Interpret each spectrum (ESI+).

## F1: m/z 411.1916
20-100%: 145.028 [C9H5O2+], 147.044 [C9H7O2+ coumaroyl acylium], 177.055 [C10H9O3+ feruloyl acylium], 235.144 [C13H19N2O2+ (*NCCCCNC(=O)C=Cc1ccc(O)cc1)]. 5-20%: 198.185, 218.118 [C13H16NO2+ (*CCCCNC(=O)C=Cc1ccc(O)cc1)], 265.154 [C14H21N2O3+]. 0-5%: 89.107, 248.128, 268.189.
Result: [M+H]+ of C23H26N2O5, probably COc1cc(C=CC(=O)NCCCCNC(=O)C=Cc2ccc(O)cc2)ccc1O. Confidence 0.72. Elutes at 4.1 min.
Structure candidates for C23H26N2O5 [M+H]+, most likely first: COc1cc(C=CC(=O)NCCCCNC(=O)C=Cc2ccc(O)cc2)ccc1O 0.72; Coumaroyl feruloylputrescine, COc1cc(C=CC(=O)N(CCCCN)C(=O)C=Cc2ccc(O)cc2)ccc1O 0.04; other 0.24

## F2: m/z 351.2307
20-100%: 121.101, 129.066, 130.050, 147.076, 187.148 [C14H19+], 205.159 [C14H21O+]. 5-20%: 84.044, 93.070 [C7H9+], 107.085 [C8H11+], 149.096 [C10H13O+].
Result: Tentative composition C24H31O2+. This scan alone may not settle the call. Confidence 0.72. Elutes at 4.3 min.

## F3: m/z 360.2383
20-100%: 74.060 [C3H8NO+], 174.149 [C9H20NO2+]. 5-20%: 59.037, 70.029 [C3H4NO+], 132.102 [C6H14NO2+], 173.117 [C9H17O3+], 246.170 [C12H24NO4+]. 0-5%: 98.073, 286.164, 360.235 [precursor].
Result: Tentative composition C18H34NO6+. This scan alone may not settle the call. Confidence 0.86. Elutes at 3.9 min.

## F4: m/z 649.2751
20-100%: 167.070 [C9H11O3+], 177.054 [C10H9O3+], 201.054 [C12H9O3+], 213.054 [C13H9O3+], 231.065 [C13H11O4+], 303.065 [C19H11O4+], 335.091 [C20H15O5+], 355.118 [C20H19O6+], 367.117 [C21H19O6+]. 5-20%: 320.068 [C19H12O5+•].
Result: Ion C35H41N2O10+, likely [M+H]+ of C35H40N2O10; structure open. Confidence 0.85. Elutes at 4.2 min.
Structure candidates for C35H40N2O10 [M+H]+, most likely first: COc1cc(C=CC(=O)NCCCCNC(=O)C=Cc2cc(OC)c3c(c2)C(CO)C(c2cc(OC)c(O)c(OC)c2)O3)ccc1O (in silico) 0.10; other 0.90

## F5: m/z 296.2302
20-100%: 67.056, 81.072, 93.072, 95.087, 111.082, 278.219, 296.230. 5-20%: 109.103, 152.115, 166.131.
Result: Ion formula C18H31O3+; adduct and structure open. The selected precursor is its M+1 isotope peak. Elutes at 4.4 min.

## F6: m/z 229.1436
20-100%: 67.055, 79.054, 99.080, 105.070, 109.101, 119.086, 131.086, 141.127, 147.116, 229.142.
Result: Small ions: 141.127 C9H17O+, 109.101 C8H13+, 99.080 C6H11O+, 79.054 C6H7+, 67.055 C5H7+. Elutes at 4.1 min.

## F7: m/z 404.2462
20-100%: 126.022 [C2H8NO3S+], 279.232 [C18H31O2+]. 5-20%: 67.055 [C5H7+], 81.070 [C6H9+], 95.085 [C7H11+], 99.080 [C6H11O+], 109.101 [C8H13+], 147.117 [C11H15+], 261.221 [C18H29O+], 404.245 [precursor].
Result: Ion C20H38NO5S+, likely [M+H]+ of C20H37NO5S; structure open. Confidence 0.85. Elutes at 4.5 min.

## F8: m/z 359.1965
20-100%: 60.081 [C3H10N+], 81.070 [C6H9+], 82.073, 95.085 [C7H11+], 96.089, 123.080 [C8H11O+], 137.132 [C10H17+], 138.136, 155.143 [C10H19O+], 156.146.
Result: Tentative composition C20H27N2O4+. Confidence 0.55. Elutes at 4.4 min.

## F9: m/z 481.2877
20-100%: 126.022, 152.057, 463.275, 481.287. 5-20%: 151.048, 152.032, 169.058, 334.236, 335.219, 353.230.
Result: Unknown. Elutes at 4.1 min.

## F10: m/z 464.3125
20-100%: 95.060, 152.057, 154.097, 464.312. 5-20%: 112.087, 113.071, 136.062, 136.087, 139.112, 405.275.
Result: Tentative composition C28H43NNaO3+. This ion alone may not settle the call. Elutes at 4.3 min.

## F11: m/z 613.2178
20-100%: 145.028 [C9H5O2+], 177.055 [C10H9O3+]. 5-20%: 72.081 [C4H10N+], 378.097 [C21H16NO6+], 420.144 [C24H22NO6+], 437.170 [C24H25N2O6+]. 0-5%: 117.033 [C8H5O+].
Result: Tentative composition C34H33N2O9+. Confidence 0.63. Elutes at 4.7 min.

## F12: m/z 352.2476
20-100%: 76.039 [C2H6NO2+], 81.070 [C6H9+], 85.101 [C6H13+], 93.070 [C7H9+], 113.096 [C7H13O+], 162.055 [C9H8NO2+], 165.127 [C11H17O+], 277.216 [C18H29O2+ loss of C2H5NO2], 352.247 [precursor]. 5-20%: 147.117 [C11H15+].
Result: Tentative composition C20H34NO4+. Confidence 0.70. Elutes at 4.0 min.

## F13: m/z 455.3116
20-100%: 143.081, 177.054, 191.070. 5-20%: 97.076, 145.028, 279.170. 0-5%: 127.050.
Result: Tentative composition C27H44NaO4+. This ion alone may not settle the call. Much of the strong signal is not assigned to this ion. Elutes at 4.1 min.

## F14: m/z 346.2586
20-100%: 60.045 [C2H6NO+], 174.149 [C9H20NO2+]. 5-20%: 88.039 [C3H6NO2+], 95.086 [C7H11+], 109.101 [C8H13+], 157.146, 160.133 [C8H18NO2+], 172.133 [C9H18NO2+], 173.118 [C9H17O3+], 328.239.
Result: Ion C18H36NO5+, likely [M+H]+ of C18H35NO5; structure open. Confidence 0.84. Elutes at 4.2 min.
Structure candidates for C18H35NO5 [M+H]+, most likely first: CCCCCCCCCCCCC(O)CC(=O)NC(CO)C(=O)O (in silico) 0.08; other 0.92

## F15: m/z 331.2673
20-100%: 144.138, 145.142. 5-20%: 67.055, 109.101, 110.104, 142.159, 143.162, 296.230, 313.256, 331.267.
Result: Precursor loses H2O + NH3 to 296.230. Small ions: 109.101 C8H13+, 67.055 C5H7+. Elutes at 4.2 min.

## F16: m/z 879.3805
20-100%: 145.028 [C9H5O2+], 177.055 [C10H9O3+]. 5-20%: 72.081 [C4H10N+], 265.155 [C14H21N2O3+], 308.068, 325.107 [C19H17O5+], 351.086 [C20H15O6+], 422.160 [C24H24NO6+], 439.186 [C24H27N2O6+]. 0-5%: 291.134 [C15H19N2O4+].
Result: Tentative composition C48H55N4O12+. Confidence 0.89. Elutes at 4.5 min.

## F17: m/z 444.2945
20-100%: 85.029 [C4H5O2+], 123.080 [C8H11O+], 177.055 [C10H9O3+], 178.058, 179.060, 444.296 [precursor]. 5-20%: 71.086 [C5H11+], 95.086 [C7H11+], 99.080 [C6H11O+], 180.063.
Result: Tentative composition C23H42NO7+. This scan alone may not settle the call. Confidence 0.64. Elutes at 3.8 min.

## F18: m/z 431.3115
20-100%: 70.065 [C4H8N+], 86.060 [C4H8NO+], 128.070 [C6H10NO2+], 145.097 [C6H13N2O2+], 188.107 [C12H14NO+], 431.315 [precursor]. 5-20%: 115.087 [C5H11N2O+], 293.211, 311.221 [C18H31O4+], 413.309.
Result: Tentative composition C22H43N2O6+. The call may need more than this one scan. Confidence 0.57. Elutes at 3.9 min.
Structure candidates for C22H42N2O6 [M+H]+, most likely first: N-3-hydroxy-13-methyl-hexadecanoyl glycyl-serine, CC(C)CCCCCCCCCCCC(O)CC(=O)NCC(=O)NC(CO)C(=O)O 0.18; other 0.82

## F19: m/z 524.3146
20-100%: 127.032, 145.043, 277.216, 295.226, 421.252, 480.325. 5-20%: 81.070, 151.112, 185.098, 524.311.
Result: Ranked ion formulas (unconfirmed): C27H46N3O5S+, score 0.48. Precursor loses CO2 to 480.325. Small ions: 151.112 C10H15O+, 81.070 C6H9+. Elutes at 4.3 min.

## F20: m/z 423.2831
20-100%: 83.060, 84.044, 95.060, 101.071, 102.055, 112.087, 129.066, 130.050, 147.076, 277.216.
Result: Small ions: 147.076 C5H11N2O3+, 130.050 C5H8NO3+, 129.066 C5H9N2O2+, 112.087 C5H10N3+, 102.055 C4H8NO2+, 101.071 C4H9N2O+, 95.060 C5H7N2+, 84.044 C4H6NO+, 83.060 C4H7N2+. Often a marker: 84.044 (glutamate or glutamine fragment); isomers are possible. Elutes at 3.8 min.

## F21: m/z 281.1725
20-100%: 281.172 [precursor]. 5-20%: 67.054 [C5H7+], 81.070 [C6H9+], 95.085 [C7H11+], 105.070 [C8H9+], 107.085 [C8H11+], 109.101 [C8H13+], 133.065 [C9H9O+], 263.210. 0-5%: 93.070 [C7H9+].
Result: Tentative composition C14H26NaO4+. The call may need more than this one scan. Confidence 0.58. Elutes at 4.4 min.

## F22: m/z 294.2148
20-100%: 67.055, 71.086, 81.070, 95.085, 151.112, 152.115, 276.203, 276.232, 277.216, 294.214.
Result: Ion formula C18H29O3+; adduct and structure open. The selected precursor is its M+1 isotope peak. Confidence 0.93. Elutes at 4.4 min.

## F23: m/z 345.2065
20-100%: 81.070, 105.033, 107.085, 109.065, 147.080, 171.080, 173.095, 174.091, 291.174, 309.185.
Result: Precursor loses 2 H2O to 309.185, 3 H2O to 291.174. Small ions: 109.065 C7H9O+, 107.085 C8H11+, 81.070 C6H9+. Elutes at 4.0 min.

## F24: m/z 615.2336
20-100%: 145.028 [C9H5O2+], 177.054 [C10H9O3+], 439.186 [C24H27N2O6+]. 5-20%: 201.054 [C12H9O3+], 256.060 [C14H10NO4+]. 0-5%: 117.033, 298.107, 323.091, 422.159.
Result: Ion C34H35N2O9+, likely [M+H]+ of C34H34N2O9; structure open. Confidence 0.70. Elutes at 4.3 min.

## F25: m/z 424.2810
20-100%: 114.066 [C4H8N3O+], 424.280 [precursor]. 5-20%: 151.112 [C10H15O+], 293.211 [C18H29O3+], 406.268. 0-5%: 84.045 [C4H6NO+], 95.086 [C7H11+], 130.050 [C5H8NO3+], 139.112 [C9H15O+], 311.221 [C18H31O4+].
Result: Tentative composition C22H38N3O5+. Confidence 0.55. Elutes at 4.2 min.

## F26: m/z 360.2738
20-100%: 74.060 [C3H8NO+], 174.149 [C9H20NO2+]. 5-20%: 59.037, 70.029 [C3H4NO+], 132.102 [C6H14NO2+], 246.170 [C12H24NO4+], 360.276 [precursor]. 0-5%: 98.073, 230.121, 286.164.
Result: Tentative composition C19H38NO5+. This scan alone may not settle the call. Confidence 0.67. Elutes at 3.9 min.

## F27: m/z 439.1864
20-100%: 145.028 [C9H5O2+], 177.055 [C10H9O3+]. 5-20%: 72.081 [C4H10N+], 95.086 [C7H11+], 107.085 [C8H11+], 109.101 [C8H13+], 117.033 [C8H5O+], 121.101, 127.050 [C5H7N2O2+], 178.058.
Result: Ion C24H27N2O6+, likely [M+H]+ of C24H26N2O6; structure open. Confidence 0.80. Elutes at 3.9 min.
Structure candidates for C24H26N2O6 [M+H]+, most likely first: COc1cc(C=CC(=O)N2CCN(C(=O)C=Cc3ccc(O)c(OC)c3)CC2)ccc1O 0.07; COc1cc(C=CC(=O)N2CCN(C(=O)C=Cc3ccc(O)c(CO)c3)CC2)ccc1O 0.05; other 0.88

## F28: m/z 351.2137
20-100%: 67.055 [C5H7+], 71.086 [C5H11+], 81.070 [C6H9+], 93.070 [C7H9+], 95.085 [C7H11+], 107.085 [C8H11+], 121.101, 277.216 [C18H29O2+ loss of H3NaO3], 333.253, 351.214 [precursor].
Result: Tentative composition C18H32NaO5+. This ion alone may not settle the call. Confidence 0.87. Elutes at 4.2 min.

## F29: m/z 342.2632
20-100%: 86.096 [C5H12N+], 95.085 [C7H11+], 100.039 [C4H6NO2+], 104.070 [C4H10NO2+], 252.196 [C15H26NO2+ loss of C4H10O2], 284.222 [C16H30NO3+ loss of C3H6O], 306.207, 324.216, 324.253 [C19H34NO3+ loss of H2O], 342.264 [precursor].
Result: Tentative composition C19H36NO4+. Confidence 0.77. Elutes at 4.0 min.

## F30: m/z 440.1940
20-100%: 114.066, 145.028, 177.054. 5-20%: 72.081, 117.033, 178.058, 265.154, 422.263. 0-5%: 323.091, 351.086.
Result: Likely metal adduct ion. Confidence 0.59. Elutes at 4.1 min.

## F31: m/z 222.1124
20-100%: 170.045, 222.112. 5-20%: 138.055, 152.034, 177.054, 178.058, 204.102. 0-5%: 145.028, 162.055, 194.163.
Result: Tentative composition C12H16NO3+. Much of the strong signal is not assigned to this ion. Elutes at 3.9 min.

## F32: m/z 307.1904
20-100%: 81.070 [C6H9+], 93.070 [C7H9+], 95.086 [C7H11+], 107.086 [C8H11+], 147.044 [C9H7O2+], 151.112 [C10H15O+], 191.106 [C12H15O2+], 271.167, 289.176, 307.190 [precursor].
Result: Ion formula C18H27O4+; adduct and structure open. Confidence 0.96. Elutes at 4.3 min.

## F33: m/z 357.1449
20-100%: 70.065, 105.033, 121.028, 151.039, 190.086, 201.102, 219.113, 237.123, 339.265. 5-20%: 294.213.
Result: Ranked ion formulas (unconfirmed): C19H21N2O5+, score 0.19. Small ions: 70.065 C4H8N+. Often a marker: 70.065 (proline immonium); isomers are possible. Elutes at 4.3 min.

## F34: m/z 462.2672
20-100%: 126.022 [C2H8NO3S+], 159.117 [C12H15+], 199.148 [C15H19+], 208.064 [C7H14NO4S+], 209.132 [C16H17+], 227.143 [C16H19O+], 319.242 [C24H31+], 337.252 [C24H33O+], 462.266 [precursor]. 5-20%: 213.164 [C16H21+].
Result: Tentative composition C26H40NO4S+. Confidence 0.64. Elutes at 4.1 min.

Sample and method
Source given for the study: environmental samples
Mass spectrometer: Q Exactive
Method: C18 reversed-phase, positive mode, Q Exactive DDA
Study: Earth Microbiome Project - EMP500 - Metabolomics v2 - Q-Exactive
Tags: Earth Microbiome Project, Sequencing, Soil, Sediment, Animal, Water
